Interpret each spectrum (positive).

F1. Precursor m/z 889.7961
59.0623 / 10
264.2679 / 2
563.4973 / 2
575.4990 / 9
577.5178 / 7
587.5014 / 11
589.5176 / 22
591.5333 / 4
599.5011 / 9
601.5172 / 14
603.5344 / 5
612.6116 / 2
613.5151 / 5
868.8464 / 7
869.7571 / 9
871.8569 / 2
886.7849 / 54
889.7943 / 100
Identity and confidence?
Ion formula C55H105N2O6+; adduct and structure open. Another ion of the same compound would help confirm this. RT 626 s.

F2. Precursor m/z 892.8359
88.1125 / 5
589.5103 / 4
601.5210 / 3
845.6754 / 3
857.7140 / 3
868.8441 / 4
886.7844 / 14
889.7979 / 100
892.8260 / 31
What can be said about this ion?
Ion formula probably C56H110NO6+. A better scan would help confirm this. Some main peaks are unassigned, so the spectrum may be mixed. RT 626 s.

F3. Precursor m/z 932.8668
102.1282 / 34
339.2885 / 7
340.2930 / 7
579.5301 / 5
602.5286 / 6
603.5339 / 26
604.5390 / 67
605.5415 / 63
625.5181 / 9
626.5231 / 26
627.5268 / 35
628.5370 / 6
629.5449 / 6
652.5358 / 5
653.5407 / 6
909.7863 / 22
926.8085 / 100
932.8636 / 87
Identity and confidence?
Ion formula C59H114NO6+; adduct and structure open. RT 627 s.
Peak formulas, by exact mass: 339.2885 C21H39O3+; 603.5339 C39H71O4+; 604.5390 C39H72O4+•; 605.5415 C38H71NO4+•; 932.8636 precursor

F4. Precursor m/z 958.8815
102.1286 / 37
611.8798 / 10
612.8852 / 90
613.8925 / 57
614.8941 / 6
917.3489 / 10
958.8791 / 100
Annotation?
Ion formula probably C61H116NO6+. A better scan would help confirm this. RT 630 s.

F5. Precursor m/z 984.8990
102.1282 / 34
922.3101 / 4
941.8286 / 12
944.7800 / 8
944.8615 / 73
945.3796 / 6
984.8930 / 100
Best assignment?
Ion formula probably C63H118NO6+. RT 631 s.
Peak formulas, by exact mass: 944.8615 C60H114NO6+ loss of C3H4; 984.8930 precursor

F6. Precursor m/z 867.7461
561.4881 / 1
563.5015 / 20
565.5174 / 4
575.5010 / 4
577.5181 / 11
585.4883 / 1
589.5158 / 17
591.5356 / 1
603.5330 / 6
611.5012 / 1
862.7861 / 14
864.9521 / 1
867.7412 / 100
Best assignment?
Ion formula probably C54H100NaO6+. RT 633 s.

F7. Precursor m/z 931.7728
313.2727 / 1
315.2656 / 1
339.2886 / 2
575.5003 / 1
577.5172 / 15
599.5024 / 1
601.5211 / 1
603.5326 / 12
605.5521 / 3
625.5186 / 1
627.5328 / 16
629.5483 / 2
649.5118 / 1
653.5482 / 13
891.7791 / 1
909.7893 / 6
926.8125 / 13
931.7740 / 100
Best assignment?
Ion formula probably C59H104NaO6+. RT 637 s.
Peak formulas, by exact mass: 315.2656 C20H36NaO+; 931.7740 precursor

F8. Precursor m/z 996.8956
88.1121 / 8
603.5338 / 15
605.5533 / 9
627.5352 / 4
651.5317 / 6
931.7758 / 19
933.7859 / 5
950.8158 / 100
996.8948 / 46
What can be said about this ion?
Ion formula probably C64H118NO6+. Some main peaks are unassigned, so the spectrum may be mixed. RT 637 s.

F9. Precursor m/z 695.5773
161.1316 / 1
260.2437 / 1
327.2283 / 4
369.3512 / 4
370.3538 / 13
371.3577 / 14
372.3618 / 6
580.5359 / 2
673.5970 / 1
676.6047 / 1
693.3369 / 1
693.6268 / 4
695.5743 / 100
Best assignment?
Ion formula probably C47H76NaO2+. Another ion of the same compound would help confirm this. RT 638 s.

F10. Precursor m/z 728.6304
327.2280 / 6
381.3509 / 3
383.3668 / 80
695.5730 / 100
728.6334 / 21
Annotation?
Ion formula C50H82NO2+; adduct and structure open. RT 639 s.

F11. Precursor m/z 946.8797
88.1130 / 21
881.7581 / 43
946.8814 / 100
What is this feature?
Ion formula probably C60H116NO6+. RT 642 s.

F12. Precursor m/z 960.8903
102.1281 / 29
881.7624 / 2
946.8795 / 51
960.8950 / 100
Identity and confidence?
Ion formula probably C61H118NO6+. RT 642 s.
Peak formulas, by exact mass: 946.8795 C60H116NO6+ loss of CH2; 960.8950 precursor

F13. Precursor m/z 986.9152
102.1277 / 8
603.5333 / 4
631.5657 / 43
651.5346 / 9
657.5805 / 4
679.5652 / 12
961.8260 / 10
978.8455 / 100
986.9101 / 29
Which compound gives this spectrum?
Ion formula C63H120NO6+; adduct and structure open. A better scan would help confirm this. Some main peaks are unassigned, so the spectrum may be mixed. RT 645 s.

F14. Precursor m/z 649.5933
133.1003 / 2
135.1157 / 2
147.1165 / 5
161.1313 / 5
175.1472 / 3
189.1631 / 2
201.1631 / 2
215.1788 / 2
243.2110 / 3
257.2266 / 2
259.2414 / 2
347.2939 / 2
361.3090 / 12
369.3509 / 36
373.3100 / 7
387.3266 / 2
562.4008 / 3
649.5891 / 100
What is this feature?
A weak lead: CE 18:2, C45H76O2, [M+H]+. RT 649 s.
Peak formulas, by exact mass: 133.1003 C10H13+; 147.1165 C11H15+; 175.1472 C13H19+; 189.1631 C14H21+; 201.1631 C15H21+; 215.1788 C16H23+; 243.2110 C18H27+; 257.2266 C19H29+; 259.2414 C19H31+; 347.2939 C23H39O2+; 361.3090 C24H41O2+; 369.3509 C27H45+; 373.3100 C25H41O2+; 387.3266 C26H43O2+; 649.5891 precursor

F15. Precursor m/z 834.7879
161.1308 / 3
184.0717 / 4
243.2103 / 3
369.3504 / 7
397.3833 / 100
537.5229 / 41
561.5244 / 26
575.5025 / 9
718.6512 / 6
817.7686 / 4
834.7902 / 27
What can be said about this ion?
Ion formula probably C53H104NO5+. RT 652 s.
Peak formulas, by exact mass: 369.3504 C27H45+; 397.3833 C29H49+; 537.5229 C35H69O3+; 561.5244 C37H69O3+; 834.7902 precursor

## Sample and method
Run type: pooled QC
Data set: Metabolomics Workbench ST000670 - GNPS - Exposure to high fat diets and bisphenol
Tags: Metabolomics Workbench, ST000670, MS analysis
